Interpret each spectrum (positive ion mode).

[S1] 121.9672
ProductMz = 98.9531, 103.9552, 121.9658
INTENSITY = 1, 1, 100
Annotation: Likely inorganic or metal-containing ion. A better scan would help confirm this. Estimated probability 0.76. RT = 10.0 min

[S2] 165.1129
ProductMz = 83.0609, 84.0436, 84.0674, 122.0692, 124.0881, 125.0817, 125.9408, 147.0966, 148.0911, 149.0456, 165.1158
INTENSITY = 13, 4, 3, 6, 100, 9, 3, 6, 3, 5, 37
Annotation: Best ion formula, uncertain: C8H13N4+. A better scan would help confirm this. RT = 10.0 min

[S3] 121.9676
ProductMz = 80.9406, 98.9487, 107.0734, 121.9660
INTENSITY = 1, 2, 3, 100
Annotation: Likely inorganic or metal-containing ion. Estimated probability 0.80. RT = 10.0 min

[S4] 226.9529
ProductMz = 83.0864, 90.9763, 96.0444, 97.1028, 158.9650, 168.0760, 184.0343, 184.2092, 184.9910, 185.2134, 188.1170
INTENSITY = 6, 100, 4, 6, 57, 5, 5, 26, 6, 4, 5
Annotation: Likely inorganic or metal-containing ion. Estimated probability 0.80. RT = 10.1 min

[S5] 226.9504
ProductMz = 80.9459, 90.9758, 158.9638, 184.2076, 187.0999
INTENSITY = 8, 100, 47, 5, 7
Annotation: Likely inorganic or metal-containing ion. Estimated probability 0.80. RT = 10.1 min

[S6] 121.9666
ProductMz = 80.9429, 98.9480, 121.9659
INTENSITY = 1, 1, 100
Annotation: Likely inorganic or metal-containing ion. A better scan would help confirm this. Estimated probability 0.69. RT = 10.1 min

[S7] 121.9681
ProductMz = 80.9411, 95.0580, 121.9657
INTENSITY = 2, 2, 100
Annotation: Likely inorganic or metal-containing ion. A better scan would help confirm this. Estimated probability 0.55. RT = 10.1 min

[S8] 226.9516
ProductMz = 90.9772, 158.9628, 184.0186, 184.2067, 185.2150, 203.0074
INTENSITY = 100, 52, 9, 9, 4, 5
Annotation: Probably not a sample metabolite as such: salt cluster ion, C3H3O6Na4+. Estimated probability 0.97. RT = 10.2 min

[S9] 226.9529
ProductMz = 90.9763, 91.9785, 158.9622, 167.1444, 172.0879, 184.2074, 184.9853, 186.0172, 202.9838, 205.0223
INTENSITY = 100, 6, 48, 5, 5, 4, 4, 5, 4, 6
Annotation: Probably not a sample metabolite as such: salt cluster ion, C3H3O6Na4+. Estimated probability 0.97. RT = 10.2 min

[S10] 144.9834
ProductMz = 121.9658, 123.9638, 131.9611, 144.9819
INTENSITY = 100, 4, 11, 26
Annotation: Best ion formula, uncertain: C5H2N2NaS+. The call may need more than this one scan. Some main peaks are unassigned, so the spectrum may be mixed. RT = 10.3 min

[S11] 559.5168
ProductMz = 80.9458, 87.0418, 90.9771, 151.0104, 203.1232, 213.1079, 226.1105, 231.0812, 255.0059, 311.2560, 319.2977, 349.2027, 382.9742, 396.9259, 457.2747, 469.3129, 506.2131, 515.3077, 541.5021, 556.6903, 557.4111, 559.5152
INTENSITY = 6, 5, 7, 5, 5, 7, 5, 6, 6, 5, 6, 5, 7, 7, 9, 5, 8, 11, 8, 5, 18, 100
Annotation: Composition C34H68N2NaO2+; not identified further. This ion alone may not settle the call. RT = 10.4 min

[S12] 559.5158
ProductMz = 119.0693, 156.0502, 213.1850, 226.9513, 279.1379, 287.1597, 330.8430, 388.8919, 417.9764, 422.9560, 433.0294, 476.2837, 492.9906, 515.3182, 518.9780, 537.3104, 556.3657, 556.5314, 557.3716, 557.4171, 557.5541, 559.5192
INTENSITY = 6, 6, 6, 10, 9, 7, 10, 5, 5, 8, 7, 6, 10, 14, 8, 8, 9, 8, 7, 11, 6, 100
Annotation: Best ion formula, uncertain: C34H68N2NaO2+. This ion alone may not settle the call. RT = 10.4 min

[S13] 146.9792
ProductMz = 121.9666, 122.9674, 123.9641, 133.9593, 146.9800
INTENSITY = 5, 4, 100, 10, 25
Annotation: Likely inorganic or metal-containing ion. Estimated probability 0.80. RT = 10.4 min

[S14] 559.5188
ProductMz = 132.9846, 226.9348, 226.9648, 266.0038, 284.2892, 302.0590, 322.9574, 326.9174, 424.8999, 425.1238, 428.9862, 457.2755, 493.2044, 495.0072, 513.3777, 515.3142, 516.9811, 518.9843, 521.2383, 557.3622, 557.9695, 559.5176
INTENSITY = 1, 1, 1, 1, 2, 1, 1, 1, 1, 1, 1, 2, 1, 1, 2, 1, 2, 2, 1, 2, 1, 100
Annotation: Best ion formula, uncertain: C34H68N2NaO2+. This ion alone may not settle the call. RT = 10.4 min

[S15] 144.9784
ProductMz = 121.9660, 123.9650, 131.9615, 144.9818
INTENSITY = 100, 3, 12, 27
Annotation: Likely inorganic or metal-containing ion. A better scan would help confirm this. Estimated probability 0.71. RT = 10.4 min

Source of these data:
Mass spectrometer: maXis
Study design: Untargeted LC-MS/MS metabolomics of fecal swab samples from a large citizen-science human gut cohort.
Run details: run type: blank
Title: AmericanGut3K dataset
Accession: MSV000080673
